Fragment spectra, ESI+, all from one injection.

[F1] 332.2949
top (> 60 %): 332.2949 [C22H38NO+ precursor]
mid (5–25 %): 72.0811 [C4H10N+], 81.0700 [C6H9+], 98.0601 [C5H8NO+], 149.0599
low (≤ 5 %): 55.0547 [C4H7+], 57.0704 [C4H9+], 67.0546 [C5H7+], 69.0702 [C5H9+], 70.0654 [C4H8N+], 81.0336 [C5H5O+], 93.0699 [C7H9+], 95.0856 [C7H11+], 109.1014 [C8H13+]
ID: Tentatively the lipid FA 18:3 amide of pyrrolidine (C22H37NO, [M+H]+). (p = 0.69). Retention 429 s.

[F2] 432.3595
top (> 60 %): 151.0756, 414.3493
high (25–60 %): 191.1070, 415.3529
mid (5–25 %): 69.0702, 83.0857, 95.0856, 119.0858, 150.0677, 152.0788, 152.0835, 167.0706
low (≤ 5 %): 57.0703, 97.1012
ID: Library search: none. No formula scored well. Neutral losses: H2O to 414.3493. Fragments with one fitting formula: 167.0706 C9H11O3+, 151.0756 C9H11O2+, 119.0858 C9H11+, 95.0856 C7H11+, 83.0857 C6H11+, 69.0702 C5H9+. Retention 430 s.

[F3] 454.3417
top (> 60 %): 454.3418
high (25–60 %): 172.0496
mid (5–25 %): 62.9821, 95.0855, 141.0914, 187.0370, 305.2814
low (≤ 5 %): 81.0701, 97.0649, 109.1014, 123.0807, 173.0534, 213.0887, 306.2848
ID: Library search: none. No formula scored well. Fragments with one fitting formula: 141.0914 C8H13O2+, 123.0807 C8H11O+, 109.1014 C8H13+, 97.0649 C6H9O+, 95.0855 C7H11+, 81.0701 C6H9+. Retention 430 s.

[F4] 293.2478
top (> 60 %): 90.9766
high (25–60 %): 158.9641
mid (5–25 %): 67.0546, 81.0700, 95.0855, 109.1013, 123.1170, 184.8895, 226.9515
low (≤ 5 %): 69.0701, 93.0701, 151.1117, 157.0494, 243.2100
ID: Ion formula C19H33O2+; adduct and structure open. Some main peaks are unassigned, so the spectrum may be mixed. Retention 430 s.

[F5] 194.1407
top (> 60 %): 89.0598
high (25–60 %): 111.0918 [C6H11N2+ loss of C3H5N3], 112.0871 [C5H10N3+ loss of C4H6N2], 133.0862, 136.0873 [C7H10N3+ loss of C2H6N2], 153.1136 [C7H13N4+ loss of C2H3N], 194.1406 [C9H16N5+ precursor]
mid (5–25 %): 70.0654 [C4H8N+ loss of C5H8N4], 85.0761 [C4H9N2+ loss of C5H7N3], 110.0714 [C5H8N3+ loss of C4H8N2], 114.1028 [C5H12N3+ loss of C4H4N2], 135.0444, 151.0980 [C7H11N4+ loss of C2H5N], 177.1136
ID: Best ion formula, uncertain: C9H16N5+. A better scan would help confirm this. (p = 0.87). Retention 431 s.

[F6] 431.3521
top (> 60 %): 149.0963 [C10H13O+], 151.0755 [C9H11O2+], 167.0704 [C9H11O3+]
high (25–60 %): 57.0704 [C4H9+], 71.0858 [C5H11+], 89.0598, 90.9766, 119.0858 [C9H11+], 124.0521 [C7H8O2+•], 158.9642, 166.0626 [C9H10O3+•], 226.9515, 414.3486 [C28H46O2+•]
mid (5–25 %): 83.0857 [C6H11+]
ID: Best ion formula, uncertain: C28H47O3+. (p = 0.87). Retention 432 s.

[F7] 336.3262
top (> 60 %): 336.3262 [C22H42NO+ precursor]
high (25–60 %): 57.0704 [C4H9+]
mid (5–25 %): 55.0548 [C4H7+], 67.0546 [C5H7+], 69.0702 [C5H9+], 74.0967 [C4H12N+], 81.0701 [C6H9+], 83.0857 [C6H11+], 95.0856 [C7H11+], 97.1013 [C7H13+], 109.1015 [C8H13+]
low (≤ 5 %): 71.0858 [C5H11+], 111.1170 [C8H15+], 123.1170 [C9H15+]
ID: Probably FA 18:2 amide of isobutylamine, C22H41NO, as [M+H]+. (p = 0.74). Retention 433 s.

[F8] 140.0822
top (> 60 %): 98.0713 [C4H8N3+ loss of C2H2O]
high (25–60 %): 122.0715 [C6H8N3+ loss of H2O], 140.0822 [C6H10N3O+ precursor]
mid (5–25 %): 56.0500 [C3H6N+ loss of C3H4N2O], 58.0292 [C2H4NO+ loss of C4H6N2], 59.0608 [C2H7N2+ loss of C4H3NO], 71.0607 [C3H7N2+ loss of C3H3NO], 74.0967, 95.0604 [C5H7N2+ loss of CH3NO], 97.0761 [C5H9N2+ loss of HNCO], 99.0553 [C4H7N2O+ loss of C2H3N], 99.0747, 99.0917, 100.0505 [C3H6N3O+ loss of C3H4]
ID: Ion C6H10N3O+, likely [M+H]+ of C6H9N3O; structure open. (p = 0.84). Retention 433 s.

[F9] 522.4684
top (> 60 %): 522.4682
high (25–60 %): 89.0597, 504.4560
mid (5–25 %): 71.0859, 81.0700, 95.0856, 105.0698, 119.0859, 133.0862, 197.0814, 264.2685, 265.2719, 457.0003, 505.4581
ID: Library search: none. No formula scored well. Fragments with one fitting formula: 133.0862 C6H13O3+, 119.0859 C9H11+, 105.0698 C8H9+, 95.0856 C7H11+, 89.0597 C4H9O2+, 81.0700 C6H9+, 71.0859 C5H11+. Retention 435 s.

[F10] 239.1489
top (> 60 %): 89.0598 [C4H9O2+ loss of C6H14O4]
high (25–60 %): 133.0862 [C6H13O3+ loss of C4H10O3]
mid (5–25 %): 57.0703 [C4H9+ loss of C6H14O6], 73.0287 [C3H5O2+ loss of C7H18O4], 85.1013 [C6H13+ loss of C4H10O6], 90.9767, 91.8889, 97.1014 [C7H13+ loss of C3H10O6], 100.1121, 123.0808 [C8H11O+ loss of C2H12O5], 163.0755, 177.1128 [C8H17O4+ loss of C2H6O2], 195.1235 [C8H19O5+ loss of C2H4O], 239.1493 [C10H23O6+ precursor]
ID: Ion C10H23O6+, likely [M+H]+ of C10H22O6; structure open. (p = 0.83). Retention 436 s.
Candidates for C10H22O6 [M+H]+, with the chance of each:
  pentaethylene glycol, OCCOCCOCCOCCOCCO: 0.42
  none of these: 0.58

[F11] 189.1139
top (> 60 %): 107.0605 [C6H7N2+ loss of C4H6N2], 148.0872 [C8H10N3+ loss of C2H3N], 149.0824 [C7H9N4+ loss of C3H4]
high (25–60 %): 67.0294 [C3H3N2+ loss of C7H10N2], 167.0067, 189.1140 [C10H13N4+ precursor]
mid (5–25 %): 66.0342 [C4H4N+ loss of C6H9N3], 80.0497 [C5H6N+ loss of C5H7N3], 108.0558 [C5H6N3+ loss of C5H7N], 122.0716 [C6H8N3+ loss of C4H5N], 124.0871 [C6H10N3+ loss of C4H3N], 147.0667 [C7H7N4+ loss of C3H6], 148.9962, 173.0825 [C9H9N4+ loss of CH4]
ID: Best ion formula, uncertain: C10H13N4+. (p = 0.69). Retention 437 s.

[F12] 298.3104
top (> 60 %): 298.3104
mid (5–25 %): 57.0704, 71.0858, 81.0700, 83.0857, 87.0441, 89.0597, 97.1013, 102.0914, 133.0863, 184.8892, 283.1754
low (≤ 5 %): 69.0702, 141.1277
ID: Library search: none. No formula scored well. Fragments with one fitting formula: 141.1277 C9H17O+, 102.0914 C5H12NO+, 97.1013 C7H13+, 89.0597 C4H9O2+, 87.0441 C4H7O2+, 83.0857 C6H11+, 81.0700 C6H9+, 71.0858 C5H11+, 69.0702 C5H9+, 57.0704 C4H9+. Retention 438 s.

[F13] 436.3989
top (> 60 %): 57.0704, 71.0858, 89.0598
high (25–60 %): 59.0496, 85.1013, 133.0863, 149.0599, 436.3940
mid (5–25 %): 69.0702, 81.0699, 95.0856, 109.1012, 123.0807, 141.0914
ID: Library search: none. No formula scored well. Fragments with one fitting formula: 141.0914 C8H13O2+, 133.0863 C6H13O3+, 123.0807 C8H11O+, 109.1012 C8H13+, 95.0856 C7H11+, 89.0598 C4H9O2+, 85.1013 C6H13+, 81.0699 C6H9+, 71.0858 C5H11+, 69.0702 C5H9+, 59.0496 C3H7O+, 57.0704 C4H9+. Retention 438 s.

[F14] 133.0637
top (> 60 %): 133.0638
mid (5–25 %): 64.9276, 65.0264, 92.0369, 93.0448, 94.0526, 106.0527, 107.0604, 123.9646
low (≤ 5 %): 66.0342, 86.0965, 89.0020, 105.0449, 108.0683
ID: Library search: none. No formula scored well. Neutral losses: HCN to 106.0527. Fragments with one fitting formula: 105.0449 C6H5N2+, 93.0448 C5H5N2+, 86.0965 C5H12N+, 66.0342 C4H4N+. Retention 438 s.

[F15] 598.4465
top (> 60 %): 357.2788 [C24H37O2+]
high (25–60 %): 358.2821
mid (5–25 %): 81.0700 [C6H9+], 95.0856 [C7H11+], 107.0856 [C8H11+], 121.1014 [C9H13+], 135.1172 [C10H15+], 149.1327 [C11H17+], 161.1324 [C12H17+], 175.1482 [C13H19+], 181.1227 [C11H17O2+], 215.1795 [C16H23+], 257.2261 [C19H29+], 339.2686 [C24H35O+]
ID: Ion C37H60NO5+, likely [M+NH4]+ of C37H56O5; structure open. (p = 0.74). Retention 439 s.

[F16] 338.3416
top (> 60 %): 338.3417 [C22H44NO+ precursor]
high (25–60 %): 57.0704 [C4H9+], 74.0967 [C4H12N+]
mid (5–25 %): 69.0703 [C5H9+], 71.0858 [C5H11+], 83.0857 [C6H11+], 97.1013 [C7H13+], 142.1230 [C8H16NO+ loss of C14H28], 209.0784
low (≤ 5 %): 55.0548 [C4H7+], 87.0442, 95.0856 [C7H11+], 121.1015 [C9H13+], 184.1693 [C11H22NO+ loss of C11H22]
ID: Ion C22H44NO+, likely [M+H]+ of C22H43NO; structure open. (p = 0.81). Retention 439 s.

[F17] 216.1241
top (> 60 %): 80.9480, 134.0716 [C7H8N3+ loss of C4H6N2], 174.0903 [C9H10N4+•], 175.0983 [C9H11N4+ loss of C2H3N], 216.1242 [C11H14N5+ precursor]
high (25–60 %): 90.9768, 135.0670 [C6H7N4+ loss of C5H7N], 149.0825 [C7H9N4+ loss of C4H5N], 173.0825 [C9H9N4+ loss of C2H5N], 176.0937 [C8H10N5+ loss of C3H4], 194.0179, 200.0939 [C10H10N5+ loss of CH4]
mid (5–25 %): 176.1062 [C9H12N4+•], 200.1064 [C11H12N4+•]
ID: Best ion formula, uncertain: C11H14N5+. The call may need more than this one scan. (p = 0.78). Retention 441 s.

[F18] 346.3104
top (> 60 %): 346.3105 [C23H40NO+ precursor]
mid (5–25 %): 69.0702 [C5H9+], 81.0700 [C6H9+], 86.0965 [C5H12N+], 95.0856 [C7H11+], 112.0758 [C6H10NO+]
low (≤ 5 %): 67.0546 [C5H7+], 81.0337 [C5H5O+], 84.0809 [C5H10N+], 93.0699 [C7H9+], 95.0492 [C6H7O+], 107.0858 [C8H11+], 109.1014 [C8H13+], 121.1013 [C9H13+]
ID: Ion C23H40NO+, likely [M+H]+ of C23H39NO; structure open. Likely class: Piperidines. (p = 0.97). Retention 441 s.

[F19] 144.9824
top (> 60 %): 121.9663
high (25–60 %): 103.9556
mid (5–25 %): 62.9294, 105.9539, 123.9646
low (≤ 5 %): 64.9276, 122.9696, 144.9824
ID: Reads as inorganic or metal-containing ion. (p = 0.80). Retention 442 s.

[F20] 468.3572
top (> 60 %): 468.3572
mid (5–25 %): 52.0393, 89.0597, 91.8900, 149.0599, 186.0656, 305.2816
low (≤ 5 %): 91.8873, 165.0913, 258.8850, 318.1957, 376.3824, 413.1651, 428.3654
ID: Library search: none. No formula scored well. Fragments with one fitting formula: 165.0913 C10H13O2+, 89.0597 C4H9O2+. Retention 442 s.

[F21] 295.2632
top (> 60 %): 69.0702 [C5H9+], 81.0700 [C6H9+], 83.0857 [C6H11+], 95.0856 [C7H11+], 97.1013 [C7H13+ loss of C12H22O2], 245.2264 [C18H29+ loss of CH6O2]
high (25–60 %): 57.0704 [C4H9+], 67.0546 [C5H7+], 109.1013 [C8H13+ loss of C11H22O2], 121.1014 [C9H13+ loss of C10H22O2], 133.1015 [C10H13+ loss of C9H22O2], 147.1171 [C11H15+ loss of C8H20O2], 161.1325 [C12H17+ loss of C7H18O2], 263.2370 [C18H31O+ loss of CH4O]
ID: Tentatively the lipid FA 18:1;O methyl ester (C19H36O3, [M+H-H2O]+). (p = 0.66). Retention 445 s.

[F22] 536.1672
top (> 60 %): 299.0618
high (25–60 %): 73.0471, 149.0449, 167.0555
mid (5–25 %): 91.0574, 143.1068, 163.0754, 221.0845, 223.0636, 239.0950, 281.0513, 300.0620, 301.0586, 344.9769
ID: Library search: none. No formula scored well. Fragments with one fitting formula: 149.0449 C5H9O5+, 143.1068 C8H15O2+. Retention 447 s.

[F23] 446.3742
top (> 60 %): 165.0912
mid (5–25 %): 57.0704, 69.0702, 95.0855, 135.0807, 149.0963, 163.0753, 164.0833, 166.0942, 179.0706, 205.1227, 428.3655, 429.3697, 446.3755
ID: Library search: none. No formula scored well. Fragments with one fitting formula: 165.0912 C10H13O2+, 149.0963 C10H13O+, 135.0807 C9H11O+, 95.0855 C7H11+, 69.0702 C5H9+, 57.0704 C4H9+. Retention 447 s.

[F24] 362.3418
top (> 60 %): 362.3419 [C24H44NO+ precursor]
mid (5–25 %): 57.0704 [C4H9+], 67.0546 [C5H7+], 69.0702 [C5H9+], 81.0700 [C6H9+], 95.0856 [C7H11+]
low (≤ 5 %): 55.0548 [C4H7+], 74.0967 [C4H12N+], 81.0336 [C5H5O+], 83.0857 [C6H11+], 93.0700 [C7H9+], 109.1013 [C8H13+], 121.1014 [C9H13+], 123.1170 [C9H15+]
ID: Ion C24H44NO+, likely [M+H]+ of C24H43NO; structure open. (p = 0.94). Retention 448 s.

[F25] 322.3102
top (> 60 %): 322.3105 [C21H40NO+ precursor]
mid (5–25 %): 57.0704 [C4H9+], 69.0703 [C5H9+], 71.0859 [C5H11+], 81.0700 [C6H9+], 83.0857 [C6H11+], 85.1013 [C6H13+], 86.0965 [C5H12N+], 95.0855 [C7H11+], 97.1013 [C7H13+], 121.1015 [C9H13+], 135.1171 [C10H15+ loss of C11H25NO], 247.2420 [C18H31+ loss of C3H9NO], 265.2525 [C18H33O+ loss of C3H7N]
ID: Best ion formula, uncertain: C21H40NO+. (p = 0.86). Retention 449 s.

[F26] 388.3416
top (> 60 %): 111.0442 [C6H7O2+], 129.0549 [C6H9O3+], 147.0654 [C6H11O4+]
high (25–60 %): 101.0599 [C5H9O2+]
mid (5–25 %): 55.0548 [C4H7+], 57.0704 [C4H9+], 71.0859 [C5H11+], 83.0493 [C5H7O+], 89.0598, 130.0583, 133.0862, 148.0691
low (≤ 5 %): 91.8895, 112.0476
ID: [M+NH4]+ of C22H42O4, probably Di(2-ethylhexyl) adipate, CCCCC(CC)COC(=O)CCCCC(=O)OCC(CC)CCCC. A better scan would help confirm this. (p = 0.83). Retention 451 s.
Candidates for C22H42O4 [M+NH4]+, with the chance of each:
  Di(2-ethylhexyl) adipate, CCCCC(CC)COC(=O)CCCCC(=O)OCC(CC)CCCC: 0.83
  none of these: 0.17

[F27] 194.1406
top (> 60 %): 89.0597
high (25–60 %): 111.0919 [C6H11N2+ loss of C3H5N3], 112.0871 [C5H10N3+ loss of C4H6N2], 133.0862, 136.0873 [C7H10N3+ loss of C2H6N2], 151.0980 [C7H11N4+ loss of C2H5N], 194.1406 [C9H16N5+ precursor]
mid (5–25 %): 85.0761 [C4H9N2+ loss of C5H7N3], 97.0762 [C5H9N2+ loss of C4H7N3], 109.0763 [C6H9N2+ loss of C3H7N3], 110.0714 [C5H8N3+ loss of C4H8N2], 152.1185 [C8H14N3+ loss of CH2N2], 153.1137 [C7H13N4+ loss of C2H3N], 177.1137
ID: Best ion formula, uncertain: C9H16N5+. A better scan would help confirm this. (p = 0.85). Retention 453 s.

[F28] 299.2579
top (> 60 %): 89.0597
high (25–60 %): 57.0704 [C4H9+], 81.0701 [C6H9+], 95.0856 [C7H11+], 133.0862, 283.1750
mid (5–25 %): 69.0702 [C5H9+], 71.0858 [C5H11+], 83.0857 [C6H11+], 97.1013 [C7H13+], 109.1013 [C8H13+ loss of C10H22O3], 141.1277 [C9H17O+ loss of C9H18O2], 177.1122, 245.2265 [C18H29+ loss of 3 H2O]
ID: Ion C18H35O3+, likely [M+H]+ of C18H34O3; structure open. (p = 0.79). Retention 454 s.
Candidates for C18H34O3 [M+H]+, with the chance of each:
  FA 18:1+1O, CCCCCCCCC1OC1CCCCCCCC(=O)O: 0.06
  10-Oxooctadecanoic acid, CCCCCCCCC(=O)CCCCCCCCC(=O)O: 0.04
  none of these: 0.90

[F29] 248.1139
top (> 60 %): 161.0822 [C8H9N4+ loss of C3H5NO2], 179.0929 [C8H11N4O+ loss of C3H3NO]
high (25–60 %): 124.0871 [C6H10N3+ loss of C5H4N2O2], 137.0827 [C6H9N4+ loss of C5H5NO2]
mid (5–25 %): 110.0716 [C5H8N3+ loss of C6H6N2O2], 112.0871 [C5H10N3+ loss of C6H4N2O2], 120.0557 [C6H6N3+ loss of C5H8N2O2], 162.0855, 177.1127, 180.0966, 202.1095 [C10H12N5+ loss of CH2O2], 205.1198, 207.0877 [C9H11N4O2+ loss of C2H3N], 220.1192 [C10H14N5O+ loss of CO]
ID: Best ion formula, uncertain: C11H14N5O2+. (p = 0.61). Retention 454 s.

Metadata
Organism or sample type: Homo sapiens
Acquired on: Q Exactive
Study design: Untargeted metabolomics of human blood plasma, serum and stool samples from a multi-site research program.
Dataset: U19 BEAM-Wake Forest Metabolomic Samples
